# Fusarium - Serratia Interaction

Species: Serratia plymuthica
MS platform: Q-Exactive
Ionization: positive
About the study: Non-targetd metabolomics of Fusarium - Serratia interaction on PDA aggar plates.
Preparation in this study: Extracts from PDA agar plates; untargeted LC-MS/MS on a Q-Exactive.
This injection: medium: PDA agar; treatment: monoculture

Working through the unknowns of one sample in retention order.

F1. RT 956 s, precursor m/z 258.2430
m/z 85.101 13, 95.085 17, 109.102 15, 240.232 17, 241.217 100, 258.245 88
[M+H]+ of C15H31NO2; probably NAE 13:0, CCCCCCCCCCCCC(=O)NCCO or a near isomer. Confidence 0.78.
Candidates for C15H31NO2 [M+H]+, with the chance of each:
  NAE 13:0, CCCCCCCCCCCCC(=O)NCCO 78%
  none of these 22%
Fragment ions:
  85.101 C6H13+ (C9H19NO2 lost)
  95.085 C7H11+ (C8H21NO2 lost)
  109.102 C8H13+ (C7H19NO2 lost)
  240.232 C15H30NO+ (H2O lost)
  241.217 C15H29O2+ (NH3 lost)
  258.245 C15H32NO2+ (precursor)

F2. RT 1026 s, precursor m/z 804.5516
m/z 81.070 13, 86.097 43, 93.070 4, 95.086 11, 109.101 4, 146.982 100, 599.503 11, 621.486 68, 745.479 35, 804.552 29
A weak lead: PC 36:4, C44H80NO8P, [M+Na]+. Confidence 0.59.
Fragment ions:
  81.070 C6H9+
  86.097 C5H12N+
  93.070 C7H9+
  95.086 C7H11+
  109.101 C8H13+
  146.982 C2H5NaO4P+
  745.479 C41H71NaO8P+ (C3H9N lost)
  804.552 C44H80NNaO8P+ (precursor)

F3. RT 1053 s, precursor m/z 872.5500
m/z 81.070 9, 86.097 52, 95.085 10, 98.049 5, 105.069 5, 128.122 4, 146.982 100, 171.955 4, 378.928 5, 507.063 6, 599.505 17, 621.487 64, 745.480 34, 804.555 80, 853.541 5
Low-mass fragments fit 95.085 C7H11+, 86.097 C5H12N+, 81.070 C6H9+.

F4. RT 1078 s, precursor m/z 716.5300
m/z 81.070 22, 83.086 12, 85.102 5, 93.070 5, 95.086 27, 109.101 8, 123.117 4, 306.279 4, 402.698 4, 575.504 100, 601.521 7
Ranked ion formulas (unconfirmed): C39H74NO10+ (72% of fragment height). Under C39H74NO10+: peaks explained: 575.504 C37H67O4+, 306.279 C20H36NO+, 123.117 C9H15+, 109.101 C8H13+, 95.086 C7H11+, 93.070 C7H9+, 85.102 C6H13+, 83.086 C6H11+, 81.070 C6H9+.

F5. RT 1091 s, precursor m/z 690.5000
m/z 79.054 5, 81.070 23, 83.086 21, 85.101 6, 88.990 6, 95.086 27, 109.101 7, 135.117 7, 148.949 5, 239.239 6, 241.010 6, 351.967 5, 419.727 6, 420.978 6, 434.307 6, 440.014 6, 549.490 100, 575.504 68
Low-mass fragments fit 135.117 C10H15+, 109.101 C8H13+, 95.086 C7H11+, 85.101 C6H13+, 83.086 C6H11+, 81.070 C6H9+.

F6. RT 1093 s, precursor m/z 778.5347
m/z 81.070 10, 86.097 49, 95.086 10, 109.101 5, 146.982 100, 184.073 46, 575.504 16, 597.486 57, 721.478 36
Low-mass fragments fit 109.101 C8H13+, 95.086 C7H11+, 86.097 C5H12N+, 81.070 C6H9+.

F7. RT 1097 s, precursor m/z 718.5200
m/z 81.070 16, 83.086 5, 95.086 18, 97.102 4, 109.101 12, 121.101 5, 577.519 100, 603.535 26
Tentative composition C39H75NO8P+. The selected precursor is its M+2 isotope peak. Confidence 0.53.

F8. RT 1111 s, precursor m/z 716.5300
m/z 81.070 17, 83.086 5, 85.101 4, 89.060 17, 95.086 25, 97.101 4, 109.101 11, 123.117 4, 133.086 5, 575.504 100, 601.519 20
Low-mass fragments fit 109.101 C8H13+, 95.086 C7H11+, 89.060 C4H9O2+, 81.070 C6H9+.

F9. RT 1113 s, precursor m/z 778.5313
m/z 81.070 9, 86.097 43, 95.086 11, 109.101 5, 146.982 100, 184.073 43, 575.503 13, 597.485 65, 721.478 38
Low-mass fragments fit 95.086 C7H11+, 86.097 C5H12N+, 81.070 C6H9+.

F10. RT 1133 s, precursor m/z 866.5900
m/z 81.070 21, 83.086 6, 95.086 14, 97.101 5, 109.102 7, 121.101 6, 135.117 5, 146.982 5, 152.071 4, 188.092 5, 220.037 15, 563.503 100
Low-mass fragments fit 121.101 C9H13+, 109.102 C8H13+, 95.086 C7H11+, 83.086 C6H11+, 81.070 C6H9+.

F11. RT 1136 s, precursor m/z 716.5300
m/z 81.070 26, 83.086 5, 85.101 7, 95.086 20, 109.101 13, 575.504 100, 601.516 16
Low-mass fragments fit 109.101 C8H13+, 95.086 C7H11+, 85.101 C6H13+, 81.070 C6H9+.

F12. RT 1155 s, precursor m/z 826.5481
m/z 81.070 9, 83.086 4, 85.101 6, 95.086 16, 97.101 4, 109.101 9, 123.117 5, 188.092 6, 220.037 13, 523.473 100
[M+NH4]+ of C41H77O13P; a weak lead is CCCCCCCCCCCCCC(=O)OCC(COP(=O)(O)OCC(COC(=O)CCO)OC(=O)CCC)OC(=O)CCCCCCCCCCCCC or something close to it. Confidence 0.52.
Fragment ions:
  81.070 C6H9+
  83.086 C6H11+
  85.101 C6H13+
  95.086 C7H11+
  97.101 C7H13+
  109.101 C8H13+
  123.117 C9H15+
  188.092 C8H14NO4+
  220.037 C7H11NO5P+
  523.473 C33H63O4+

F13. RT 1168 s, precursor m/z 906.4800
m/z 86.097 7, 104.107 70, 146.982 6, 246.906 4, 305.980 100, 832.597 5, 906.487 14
Low-mass fragments fit 104.107 C5H14NO+, 86.097 C5H12N+.

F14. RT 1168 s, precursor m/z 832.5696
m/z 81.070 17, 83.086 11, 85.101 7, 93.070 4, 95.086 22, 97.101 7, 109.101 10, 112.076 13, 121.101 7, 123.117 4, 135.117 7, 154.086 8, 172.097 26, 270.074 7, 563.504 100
Tentative composition C44H83NO11P+. Confidence 0.57.
Fragment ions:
  81.070 C6H9+
  83.086 C6H11+
  85.101 C6H13+
  93.070 C7H9+
  95.086 C7H11+
  97.101 C7H13+
  109.101 C8H13+
  112.076 C6H10NO+
  121.101 C9H13+
  123.117 C9H15+
  135.117 C10H15+
  154.086 C8H12NO2+
  172.097 C8H14NO3+
  270.074 C8H17NO7P+
  563.504 C36H67O4+

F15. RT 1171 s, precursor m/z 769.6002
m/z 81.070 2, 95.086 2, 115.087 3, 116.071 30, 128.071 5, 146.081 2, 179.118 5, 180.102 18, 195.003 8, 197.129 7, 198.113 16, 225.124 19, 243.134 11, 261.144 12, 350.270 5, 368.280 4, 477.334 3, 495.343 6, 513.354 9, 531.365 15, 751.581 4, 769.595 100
Low-mass fragments fit 146.081 C6H12NO3+, 116.071 C5H10NO2+, 115.087 C5H11N2O+, 95.086 C7H11+, 81.070 C6H9+.
